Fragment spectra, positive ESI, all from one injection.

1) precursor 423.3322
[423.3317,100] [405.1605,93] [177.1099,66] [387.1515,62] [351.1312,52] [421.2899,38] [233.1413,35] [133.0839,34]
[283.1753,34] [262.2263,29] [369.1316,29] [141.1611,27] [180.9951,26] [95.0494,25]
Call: Composition C22H47O7+; not identified further. This scan alone may not settle the call. Much of the strong signal is not assigned to this ion. Retention time: 341 s.

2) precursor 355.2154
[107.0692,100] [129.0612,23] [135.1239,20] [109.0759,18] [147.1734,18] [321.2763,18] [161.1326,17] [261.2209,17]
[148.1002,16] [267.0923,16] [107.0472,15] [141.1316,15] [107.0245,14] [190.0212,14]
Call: Ion formula probably C16H35O6S+. This scan alone may not settle the call. Much of the strong signal is not assigned to this ion. Retention time: 358 s.

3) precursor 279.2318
[279.2314,100][C18H31O2+ (precursor)] [95.0860,35][C7H11+] [123.1170,18][C9H15+] [151.1482,18][C11H19+] [137.1328,16][C10H17+] [81.0706,15][C6H9+] [93.0736,15] [261.2223,12][C18H29O+]
[209.1539,12][C13H21O2+] [195.1374,9][C12H19O2+] [181.1237,8][C11H17O2+] [107.0822,7] [191.1445,7][C13H19O+] [109.0990,7]
Call: Composition C18H31O2+; not identified further. Retention time: 354 s.

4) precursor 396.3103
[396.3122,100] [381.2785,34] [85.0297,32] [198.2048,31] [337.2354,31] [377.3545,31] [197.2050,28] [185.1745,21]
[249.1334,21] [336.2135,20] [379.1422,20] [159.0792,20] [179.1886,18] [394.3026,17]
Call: Ion formula probably C23H42NO4+. This scan alone may not settle the call. Much of the strong signal is not assigned to this ion. Retention time: 332 s.

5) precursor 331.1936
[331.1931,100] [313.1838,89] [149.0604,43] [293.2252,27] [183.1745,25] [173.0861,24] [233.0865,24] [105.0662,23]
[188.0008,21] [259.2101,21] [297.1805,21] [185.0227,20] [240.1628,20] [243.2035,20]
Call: Ion formula probably C20H27O4+. This scan alone may not settle the call. Much of the strong signal is not assigned to this ion. Retention time: 334 s.

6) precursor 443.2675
[363.3098,100][C20H43O5+] [364.3127,46] [195.1196,23][C12H19S+] [437.1846,21] [133.0876,17][C6H13O3+] [160.0750,12] [439.1915,12] [161.1451,11]
[258.2555,10] [165.1335,10] [177.1088,9] [326.3760,9] [107.0712,9][C4H11O3+] [317.2804,9]
Call: [M+H]+ of C20H42O8S; a weak lead is CCCCCCCCCCCCOCCOCCOCCOCCOS(=O)(=O)O or something close to it. This scan alone may not settle the call. Retention time: 359 s.
Candidates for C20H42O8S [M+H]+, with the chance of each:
CCCCCCCCCCCCOCCOCCOCCOCCOS(=O)(=O)O (0.62)
something else (0.38)

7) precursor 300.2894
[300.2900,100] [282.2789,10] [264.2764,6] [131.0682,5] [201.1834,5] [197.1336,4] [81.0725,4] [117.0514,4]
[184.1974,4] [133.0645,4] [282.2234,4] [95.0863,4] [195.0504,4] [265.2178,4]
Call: Composition C18H38NO2+; not identified further. Retention time: 331 s.

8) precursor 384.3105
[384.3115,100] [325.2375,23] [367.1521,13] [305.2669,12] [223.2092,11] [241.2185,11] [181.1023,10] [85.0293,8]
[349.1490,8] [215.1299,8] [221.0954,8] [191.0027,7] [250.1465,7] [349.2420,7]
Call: Ion formula probably C22H42NO4+. Retention time: 339 s.

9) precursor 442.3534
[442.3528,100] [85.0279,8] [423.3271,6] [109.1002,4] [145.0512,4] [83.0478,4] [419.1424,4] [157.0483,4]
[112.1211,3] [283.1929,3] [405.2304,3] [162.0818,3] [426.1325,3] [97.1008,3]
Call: Ion formula probably C25H48NO5+. The call may need more than this one scan. Retention time: 346 s.

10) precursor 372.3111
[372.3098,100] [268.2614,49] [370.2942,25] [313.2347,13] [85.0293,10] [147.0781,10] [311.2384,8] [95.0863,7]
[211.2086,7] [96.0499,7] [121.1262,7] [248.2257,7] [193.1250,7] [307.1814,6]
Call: Ion formula probably C21H42NO4+. Retention time: 331 s.

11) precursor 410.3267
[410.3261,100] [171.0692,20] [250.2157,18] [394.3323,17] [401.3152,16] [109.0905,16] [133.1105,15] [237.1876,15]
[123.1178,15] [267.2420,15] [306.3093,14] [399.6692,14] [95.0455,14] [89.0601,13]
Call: Ion formula probably C24H44NO4+. This scan alone may not settle the call. Retention time: 356 s.

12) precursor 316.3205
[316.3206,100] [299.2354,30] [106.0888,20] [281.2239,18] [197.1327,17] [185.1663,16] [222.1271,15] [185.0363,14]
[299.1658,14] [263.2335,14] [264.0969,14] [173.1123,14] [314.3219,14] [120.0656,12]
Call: Ion formula probably C19H42NO2+. This scan alone may not settle the call. Much of the strong signal is not assigned to this ion. Retention time: 333 s.

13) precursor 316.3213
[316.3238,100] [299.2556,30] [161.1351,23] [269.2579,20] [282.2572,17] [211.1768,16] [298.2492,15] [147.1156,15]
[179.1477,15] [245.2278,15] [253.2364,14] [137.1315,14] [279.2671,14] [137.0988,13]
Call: Ion formula probably C19H42NO2+. This scan alone may not settle the call. Much of the strong signal is not assigned to this ion. Retention time: 334 s.

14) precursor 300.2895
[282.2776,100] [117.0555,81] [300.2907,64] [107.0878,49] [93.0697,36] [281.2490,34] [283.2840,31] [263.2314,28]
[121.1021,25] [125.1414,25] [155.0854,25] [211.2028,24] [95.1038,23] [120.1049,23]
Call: Composition C18H38NO2+; not identified further. Much of the strong signal is not assigned to this ion. Retention time: 334 s.

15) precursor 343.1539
[163.0750,100][C10H11O2+] [327.2022,23] [105.0356,16] [240.2308,14] [91.0539,13][C7H7+] [164.0803,10] [189.1659,9] [207.1877,9]
[291.2643,9] [106.0380,8] [155.1401,8] [160.1180,7] [327.2800,7] [328.1488,7]
Call: Tentatively Di(propylene glycol) dibenzoate, CC(COCC(C)OC(=O)c1ccccc1)OC(=O)c1ccccc1 (C20H22O5, [M+H]+). Retention time: 355 s.
Candidates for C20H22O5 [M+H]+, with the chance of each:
Di(propylene glycol) dibenzoate, CC(COCC(C)OC(=O)c1ccccc1)OC(=O)c1ccccc1 (0.52)
something else (0.48)

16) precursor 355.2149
[107.0708,100][C4H11O3+] [187.0266,28][C4H11O6S+] [275.2568,18][C16H35O3+] [85.1027,11][C6H13+] [113.1334,10][C8H17+] [355.2115,9][C16H35O6S+ (precursor)] [276.2585,9] [107.0983,8]
[201.0082,7] [86.1044,7] [121.1021,6][C9H13+] [337.2256,6] [125.0589,6][C7H9O2+] [125.0812,6]
Call: Likely 2-(2-dodecoxyethoxy)ethyl hydrogen sulfate, CCCCCCCCCCCCOCCOCCOS(=O)(=O)O or a close isomer (C16H34O6S, [M+H]+). Retention time: 352 s.
Candidates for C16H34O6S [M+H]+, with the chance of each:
2-(2-dodecoxyethoxy)ethyl hydrogen sulfate, CCCCCCCCCCCCOCCOCCOS(=O)(=O)O (0.71)
something else (0.29)

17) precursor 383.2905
[383.2936,100][C21H39N2O4+ (precursor)] [129.0648,54][C5H9N2O2+] [130.0513,46][C5H8NO3+] [193.1028,45][C15H13+] [85.0289,41][C4H5O2+] [155.1796,40][C11H23+] [84.0599,36] [213.0416,36]
[109.1051,34] [254.2540,33] [170.0731,32] [195.1394,32][C12H19O2+] [346.2857,32] [147.0740,31]
Call: Ion formula probably C21H39N2O4+. This scan alone may not settle the call. Retention time: 350 s.

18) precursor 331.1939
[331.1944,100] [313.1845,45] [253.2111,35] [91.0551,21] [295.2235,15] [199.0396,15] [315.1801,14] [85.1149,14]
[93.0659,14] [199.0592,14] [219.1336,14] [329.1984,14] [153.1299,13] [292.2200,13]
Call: Ion formula probably C20H27O4+. This scan alone may not settle the call. Much of the strong signal is not assigned to this ion. Retention time: 337 s.

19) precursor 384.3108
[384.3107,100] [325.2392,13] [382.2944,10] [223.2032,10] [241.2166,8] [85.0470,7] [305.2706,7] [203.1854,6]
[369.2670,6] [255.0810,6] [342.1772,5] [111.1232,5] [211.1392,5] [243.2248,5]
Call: Ion formula probably C22H42NO4+. This scan alone may not settle the call. Retention time: 336 s.

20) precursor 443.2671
[363.3092,100][C20H43O5+] [364.3170,20] [437.1892,19] [195.1230,18][C8H19O5+] [133.0847,14][C6H13O3+] [217.0837,13] [177.1116,12][C8H17O4+] [89.0604,10][C4H9O2+]
[419.1779,10] [363.2642,9] [115.1163,8] [419.7097,8] [266.2146,7] [174.1384,7]
Call: [M+H]+ of C20H42O8S; a weak lead is CCCCCCCCCCCCOCCOCCOCCOCCOS(=O)(=O)O or something close to it. Retention time: 362 s.
Candidates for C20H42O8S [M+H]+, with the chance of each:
CCCCCCCCCCCCOCCOCCOCCOCCOS(=O)(=O)O (0.56)
something else (0.44)

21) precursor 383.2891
[130.0508,100][C5H8NO3+] [129.0688,62][C10H9+] [367.1449,50] [383.2870,45][C21H39N2O4+ (precursor)] [112.0768,32][C6H10NO+] [223.2054,32][C15H27O+] [368.1501,31] [327.2552,30][C19H35O4+]
[159.0968,29] [320.8196,27] [381.2756,27] [113.1312,26][C8H17+] [123.0847,26] [149.1344,26][C11H17+]
Call: A weak lead: FA 16:1 amide of glutamine, C21H38N2O4, [M+H]+. This scan alone may not settle the call. Retention time: 348 s.

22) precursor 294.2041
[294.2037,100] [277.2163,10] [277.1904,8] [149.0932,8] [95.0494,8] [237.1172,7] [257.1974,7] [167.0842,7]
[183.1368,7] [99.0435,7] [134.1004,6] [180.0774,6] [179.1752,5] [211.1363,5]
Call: Composition C15H29NNaO3+; not identified further. Another ion of the same compound would help confirm this. Retention time: 345 s.

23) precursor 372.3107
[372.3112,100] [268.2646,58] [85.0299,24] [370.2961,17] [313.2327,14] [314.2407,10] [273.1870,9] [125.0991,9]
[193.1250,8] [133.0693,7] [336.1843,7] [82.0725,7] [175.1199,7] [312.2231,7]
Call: Ion formula probably C21H42NO4+. This scan alone may not settle the call. Retention time: 332 s.

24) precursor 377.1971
[297.2397,100][C16H34NaO3+] [239.1505,27][C10H23O6+] [298.2455,27] [89.0515,13] [165.1285,13][C11H17O+] [197.0750,13] [279.1607,12][C13H27O4S+] [133.0854,12][C6H13O3+]
[299.1786,12] [99.0078,11][C4H3O3+] [211.1595,11] [334.2811,11] [262.2232,11] [349.1975,11]
Call: Likely formula C16H34O6S ([M+Na]+, ion C16H34NaO6S+). This scan alone may not settle the call. Retention time: 355 s.
Candidates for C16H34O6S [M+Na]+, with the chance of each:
2-(2-dodecoxyethoxy)ethyl hydrogen sulfate, CCCCCCCCCCCCOCCOCCOS(=O)(=O)O (0.33)
something else (0.67)

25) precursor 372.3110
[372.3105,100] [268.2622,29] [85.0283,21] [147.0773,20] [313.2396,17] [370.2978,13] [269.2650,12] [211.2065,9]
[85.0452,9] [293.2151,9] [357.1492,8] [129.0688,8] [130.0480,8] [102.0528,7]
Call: Ion formula probably C21H42NO4+. This scan alone may not settle the call. Retention time: 335 s.

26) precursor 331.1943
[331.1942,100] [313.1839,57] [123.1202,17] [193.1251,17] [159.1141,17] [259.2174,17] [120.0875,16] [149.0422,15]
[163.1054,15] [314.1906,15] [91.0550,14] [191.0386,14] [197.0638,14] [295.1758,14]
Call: Ion formula probably C20H27O4+. This scan alone may not settle the call. Much of the strong signal is not assigned to this ion. Retention time: 335 s.

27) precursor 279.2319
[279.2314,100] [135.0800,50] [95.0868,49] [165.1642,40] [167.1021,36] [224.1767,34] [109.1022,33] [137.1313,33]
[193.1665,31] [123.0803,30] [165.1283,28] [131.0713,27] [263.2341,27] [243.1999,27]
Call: Composition C18H31O2+; not identified further. Retention time: 361 s.

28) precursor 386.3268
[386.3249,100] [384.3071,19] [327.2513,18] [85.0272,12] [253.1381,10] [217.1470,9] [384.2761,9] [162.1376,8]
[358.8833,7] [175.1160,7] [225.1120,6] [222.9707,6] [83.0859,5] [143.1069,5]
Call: Ion formula probably C22H44NO4+. Retention time: 350 s.

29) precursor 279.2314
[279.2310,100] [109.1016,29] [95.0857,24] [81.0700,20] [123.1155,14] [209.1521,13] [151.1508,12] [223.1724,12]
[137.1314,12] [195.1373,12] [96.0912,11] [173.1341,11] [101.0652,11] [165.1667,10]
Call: Composition C18H31O2+; not identified further. Retention time: 356 s.

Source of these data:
Organism: Homo sapiens
Instrument: maXis
Study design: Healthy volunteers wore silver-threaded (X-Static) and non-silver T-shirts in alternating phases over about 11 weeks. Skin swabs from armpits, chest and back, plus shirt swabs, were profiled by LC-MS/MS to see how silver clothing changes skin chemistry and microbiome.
Time: Week 8
Method: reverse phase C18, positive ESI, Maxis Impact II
Material: skin swab, armpit
Clinical group: healthy
Study: Lululemon clothes study
